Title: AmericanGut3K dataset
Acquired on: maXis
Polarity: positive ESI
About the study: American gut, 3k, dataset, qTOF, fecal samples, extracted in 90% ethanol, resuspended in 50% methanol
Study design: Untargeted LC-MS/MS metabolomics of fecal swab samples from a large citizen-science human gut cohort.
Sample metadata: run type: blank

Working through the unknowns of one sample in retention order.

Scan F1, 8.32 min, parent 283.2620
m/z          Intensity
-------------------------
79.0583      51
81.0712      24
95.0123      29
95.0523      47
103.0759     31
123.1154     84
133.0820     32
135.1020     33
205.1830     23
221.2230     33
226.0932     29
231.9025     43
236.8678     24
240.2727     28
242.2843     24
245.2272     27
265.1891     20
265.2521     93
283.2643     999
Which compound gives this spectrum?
Tentative composition C18H35O2+.

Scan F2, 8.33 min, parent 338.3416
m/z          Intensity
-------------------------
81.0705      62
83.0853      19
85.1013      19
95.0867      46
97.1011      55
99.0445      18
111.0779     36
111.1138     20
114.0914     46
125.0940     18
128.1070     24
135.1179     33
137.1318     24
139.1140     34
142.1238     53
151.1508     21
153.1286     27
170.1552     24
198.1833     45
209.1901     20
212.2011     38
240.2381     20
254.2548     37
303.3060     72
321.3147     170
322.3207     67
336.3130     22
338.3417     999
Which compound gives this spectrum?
A weak lead: FA 22:1 amide, C22H43NO, [M+H]+. Confidence 0.57.
Peak formulas, by exact mass: 338.3417: C22H44NO+ precursor; 321.3147: C22H41O+ (loss of NH3); 303.3060: C22H39+ (loss of H2O + NH3); 212.2011: C13H26NO+ (loss of C9H18); 209.1901: C14H25O+ (loss of C8H19N); 137.1318: C10H17+; 128.1070: C7H14NO+; 114.0914: C6H12NO+; 97.1011: C7H13+; 85.1013: C6H13+; 83.0853: C6H11+; 81.0705: C6H9+

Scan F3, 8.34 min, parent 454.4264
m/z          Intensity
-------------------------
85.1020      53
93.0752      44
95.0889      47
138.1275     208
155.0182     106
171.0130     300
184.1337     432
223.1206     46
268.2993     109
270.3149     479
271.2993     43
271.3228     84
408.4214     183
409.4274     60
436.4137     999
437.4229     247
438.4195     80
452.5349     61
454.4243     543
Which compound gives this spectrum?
Tentatively 10-(octadecylamino)-10-oxodecanoic acid, CCCCCCCCCCCCCCCCCCNC(=O)CCCCCCCCC(=O)O or a related isomer (C28H55NO3, [M+H]+). Likely class: Fatty Acyls. Confidence 0.63.
Peak formulas, by exact mass: 454.4243: C28H56NO3+ precursor; 436.4137: C28H54NO2+ (loss of H2O); 408.4214: C27H54NO+ (loss of CH2O2); 271.2993: C18H39O+ (loss of C10H17NO2); 270.3149: C18H40N+ (loss of C10H16O3); 268.2993: C18H38N+ (loss of C10H18O3); 184.1337: C10H18NO2+; 138.1275: C9H16N+; 85.1020: C6H13+
Ranked candidates for C28H55NO3 [M+H]+: 63% 10-(octadecylamino)-10-oxodecanoic acid, CCCCCCCCCCCCCCCCCCNC(=O)CCCCCCCCC(=O)O; 37% none of these

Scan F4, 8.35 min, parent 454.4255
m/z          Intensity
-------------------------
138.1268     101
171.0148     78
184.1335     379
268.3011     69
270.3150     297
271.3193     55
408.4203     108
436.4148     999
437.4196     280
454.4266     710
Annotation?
Tentatively 10-(octadecylamino)-10-oxodecanoic acid, CCCCCCCCCCCCCCCCCCNC(=O)CCCCCCCCC(=O)O or a related isomer (C28H55NO3, [M+H]+). Likely class: Fatty Acyls. Confidence 0.66.
Peak formulas, by exact mass: 454.4266: C28H56NO3+ precursor; 436.4148: C28H54NO2+ (loss of H2O); 408.4203: C27H54NO+ (loss of CH2O2); 270.3150: C18H40N+ (loss of C10H16O3); 268.3011: C18H38N+ (loss of C10H18O3); 184.1335: C10H18NO2+; 138.1268: C9H16N+
Ranked candidates for C28H55NO3 [M+H]+: 66% 10-(octadecylamino)-10-oxodecanoic acid, CCCCCCCCCCCCCCCCCCNC(=O)CCCCCCCCC(=O)O; 34% none of these

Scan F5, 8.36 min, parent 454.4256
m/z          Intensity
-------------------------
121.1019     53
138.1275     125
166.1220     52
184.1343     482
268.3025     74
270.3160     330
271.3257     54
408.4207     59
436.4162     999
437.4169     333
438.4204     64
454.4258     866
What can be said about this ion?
Ion C28H56NO3+, likely [M+H]+ of C28H55NO3; structure open. This scan alone may not settle the call. Confidence 0.72.
Peak formulas, by exact mass: 454.4258: C28H56NO3+ precursor; 436.4162: C28H54NO2+ (loss of H2O); 408.4207: C27H54NO+ (loss of CH2O2); 270.3160: C18H40N+ (loss of C10H16O3); 166.1220: C10H16NO+; 138.1275: C9H16N+; 121.1019: C9H13+
Ranked candidates for C28H55NO3 [M+H]+: 18% 10-(octadecylamino)-10-oxodecanoic acid, CCCCCCCCCCCCCCCCCCNC(=O)CCCCCCCCC(=O)O; 82% none of these

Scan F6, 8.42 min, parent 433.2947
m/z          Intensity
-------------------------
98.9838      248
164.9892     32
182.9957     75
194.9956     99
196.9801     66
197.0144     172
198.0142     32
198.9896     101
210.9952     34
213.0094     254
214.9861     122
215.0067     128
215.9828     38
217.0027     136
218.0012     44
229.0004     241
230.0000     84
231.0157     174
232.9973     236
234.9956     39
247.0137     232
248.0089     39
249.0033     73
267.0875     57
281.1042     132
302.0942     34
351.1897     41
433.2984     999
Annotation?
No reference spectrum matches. Formula: undetermined.

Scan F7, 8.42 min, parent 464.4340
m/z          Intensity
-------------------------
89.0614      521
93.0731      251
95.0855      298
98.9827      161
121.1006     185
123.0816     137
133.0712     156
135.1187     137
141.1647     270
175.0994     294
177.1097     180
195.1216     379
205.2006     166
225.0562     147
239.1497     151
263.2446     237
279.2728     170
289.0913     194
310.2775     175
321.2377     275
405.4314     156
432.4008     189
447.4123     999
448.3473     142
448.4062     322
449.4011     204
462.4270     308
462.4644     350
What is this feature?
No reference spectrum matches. Formula: undetermined. Small ions: 121.1006 C9H13+, 95.0855 C7H11+.

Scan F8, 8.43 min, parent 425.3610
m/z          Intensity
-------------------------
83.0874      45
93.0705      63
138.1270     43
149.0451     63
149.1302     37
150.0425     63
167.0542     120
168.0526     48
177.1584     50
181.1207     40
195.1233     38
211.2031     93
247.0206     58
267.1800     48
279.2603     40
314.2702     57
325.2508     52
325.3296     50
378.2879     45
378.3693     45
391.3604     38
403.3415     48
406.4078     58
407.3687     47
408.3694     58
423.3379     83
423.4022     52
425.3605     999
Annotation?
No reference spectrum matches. Formula: undetermined. Small ions: 138.1270 C9H16N+, 93.0705 C7H9+.

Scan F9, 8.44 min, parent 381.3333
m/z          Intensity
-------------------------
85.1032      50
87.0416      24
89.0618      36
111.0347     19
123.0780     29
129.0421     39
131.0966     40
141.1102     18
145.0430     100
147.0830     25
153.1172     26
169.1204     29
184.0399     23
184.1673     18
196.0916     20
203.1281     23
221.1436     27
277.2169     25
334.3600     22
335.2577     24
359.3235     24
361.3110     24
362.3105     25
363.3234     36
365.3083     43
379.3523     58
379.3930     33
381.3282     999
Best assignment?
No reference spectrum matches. Formula: undetermined. Neutral losses: H2O to 363.3234.

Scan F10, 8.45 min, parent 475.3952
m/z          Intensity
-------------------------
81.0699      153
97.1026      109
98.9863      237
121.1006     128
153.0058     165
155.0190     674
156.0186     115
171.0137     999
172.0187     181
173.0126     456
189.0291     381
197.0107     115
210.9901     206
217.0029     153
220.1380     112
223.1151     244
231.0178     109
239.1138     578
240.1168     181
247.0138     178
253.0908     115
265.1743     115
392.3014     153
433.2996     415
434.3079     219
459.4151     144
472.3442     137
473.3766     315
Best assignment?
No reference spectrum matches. Formula: undetermined. Small ions: 121.1006 C9H13+, 81.0699 C6H9+.

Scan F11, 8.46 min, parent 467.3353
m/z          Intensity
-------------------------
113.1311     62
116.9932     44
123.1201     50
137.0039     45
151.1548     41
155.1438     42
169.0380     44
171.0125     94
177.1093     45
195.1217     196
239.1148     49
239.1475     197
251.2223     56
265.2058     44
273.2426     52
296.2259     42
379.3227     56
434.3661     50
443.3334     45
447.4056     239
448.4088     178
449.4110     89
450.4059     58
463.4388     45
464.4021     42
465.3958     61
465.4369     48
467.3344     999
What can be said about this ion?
Tentative composition C27H47O6+. This scan alone may not settle the call.

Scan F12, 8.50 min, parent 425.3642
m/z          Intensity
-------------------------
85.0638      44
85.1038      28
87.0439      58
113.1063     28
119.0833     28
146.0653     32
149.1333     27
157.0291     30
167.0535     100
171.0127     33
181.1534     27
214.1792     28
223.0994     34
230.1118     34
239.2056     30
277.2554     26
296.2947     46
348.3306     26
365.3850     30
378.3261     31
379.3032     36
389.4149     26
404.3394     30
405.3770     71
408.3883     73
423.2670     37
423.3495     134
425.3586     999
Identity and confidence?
Tentative composition C26H49O4+. This scan alone may not settle the call.

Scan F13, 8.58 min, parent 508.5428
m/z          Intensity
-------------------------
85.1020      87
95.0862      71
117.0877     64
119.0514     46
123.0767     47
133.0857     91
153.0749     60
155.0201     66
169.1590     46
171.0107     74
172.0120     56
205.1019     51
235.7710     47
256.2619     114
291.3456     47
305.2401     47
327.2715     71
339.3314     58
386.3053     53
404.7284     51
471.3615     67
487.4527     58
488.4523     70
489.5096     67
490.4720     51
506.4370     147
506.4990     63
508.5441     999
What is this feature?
Tentative composition C34H70NO+. This scan alone may not settle the call.

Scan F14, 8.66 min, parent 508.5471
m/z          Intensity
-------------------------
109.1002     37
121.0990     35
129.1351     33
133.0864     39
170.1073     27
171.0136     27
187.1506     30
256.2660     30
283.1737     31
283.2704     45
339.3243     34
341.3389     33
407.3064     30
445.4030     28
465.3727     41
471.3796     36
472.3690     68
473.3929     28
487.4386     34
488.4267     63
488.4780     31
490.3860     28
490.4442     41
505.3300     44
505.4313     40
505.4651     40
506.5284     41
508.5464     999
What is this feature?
Tentative composition C34H70NO+. This scan alone may not settle the call.

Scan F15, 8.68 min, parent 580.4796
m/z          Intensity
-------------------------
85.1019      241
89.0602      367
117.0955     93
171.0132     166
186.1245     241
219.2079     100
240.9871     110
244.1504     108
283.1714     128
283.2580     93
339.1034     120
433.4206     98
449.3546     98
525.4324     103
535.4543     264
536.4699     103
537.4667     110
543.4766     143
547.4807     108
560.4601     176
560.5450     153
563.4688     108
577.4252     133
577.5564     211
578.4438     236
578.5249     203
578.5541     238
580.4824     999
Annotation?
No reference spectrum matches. Formula candidates: C31H66NO8+ 0.09. Small ions: 89.0602 C4H9O2+, 85.1019 C6H13+. Often a marker: 89.0602 (polyethylene glycol unit); isomers are possible.

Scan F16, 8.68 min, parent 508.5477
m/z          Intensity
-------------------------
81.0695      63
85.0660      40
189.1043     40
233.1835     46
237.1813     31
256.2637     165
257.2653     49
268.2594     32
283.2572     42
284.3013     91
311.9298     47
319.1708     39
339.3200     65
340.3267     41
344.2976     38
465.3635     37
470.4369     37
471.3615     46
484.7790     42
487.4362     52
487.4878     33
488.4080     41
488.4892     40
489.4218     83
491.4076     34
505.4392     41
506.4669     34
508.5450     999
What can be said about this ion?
Tentative composition C34H70NO+. This scan alone may not settle the call.

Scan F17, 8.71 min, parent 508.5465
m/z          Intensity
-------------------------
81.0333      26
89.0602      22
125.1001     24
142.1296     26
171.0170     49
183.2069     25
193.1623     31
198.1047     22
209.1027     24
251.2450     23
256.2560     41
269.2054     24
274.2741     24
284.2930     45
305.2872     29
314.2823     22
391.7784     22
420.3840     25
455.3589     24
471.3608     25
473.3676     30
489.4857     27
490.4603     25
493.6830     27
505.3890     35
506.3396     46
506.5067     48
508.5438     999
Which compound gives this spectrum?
Tentative composition C34H70NO+. This scan alone may not settle the call.

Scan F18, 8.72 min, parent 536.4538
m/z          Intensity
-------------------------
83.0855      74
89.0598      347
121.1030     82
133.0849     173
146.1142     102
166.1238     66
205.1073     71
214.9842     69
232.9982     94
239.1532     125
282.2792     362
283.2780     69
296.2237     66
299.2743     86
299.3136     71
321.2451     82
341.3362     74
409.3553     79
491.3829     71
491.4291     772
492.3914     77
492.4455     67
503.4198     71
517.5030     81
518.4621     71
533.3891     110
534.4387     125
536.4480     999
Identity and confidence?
Tentative composition C29H62NO7+. This scan alone may not settle the call. Confidence 0.84.
Peak formulas, by exact mass: 536.4480: C29H62NO7+ precursor; 492.3914: C26H54NO7+ (loss of C3H8); 491.4291: C28H59O6+ (loss of CH3NO); 282.2792: C18H36NO+; 205.1073: C9H17O5+; 83.0855: C6H11+

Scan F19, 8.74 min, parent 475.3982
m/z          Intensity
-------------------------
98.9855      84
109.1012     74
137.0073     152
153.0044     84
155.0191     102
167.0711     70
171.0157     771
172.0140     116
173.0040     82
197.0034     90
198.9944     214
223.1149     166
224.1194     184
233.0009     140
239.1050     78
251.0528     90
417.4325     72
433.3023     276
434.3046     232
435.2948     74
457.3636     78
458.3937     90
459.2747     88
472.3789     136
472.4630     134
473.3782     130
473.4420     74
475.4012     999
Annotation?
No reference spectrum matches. Formula: undetermined. Small ions: 109.1012 C8H13+.
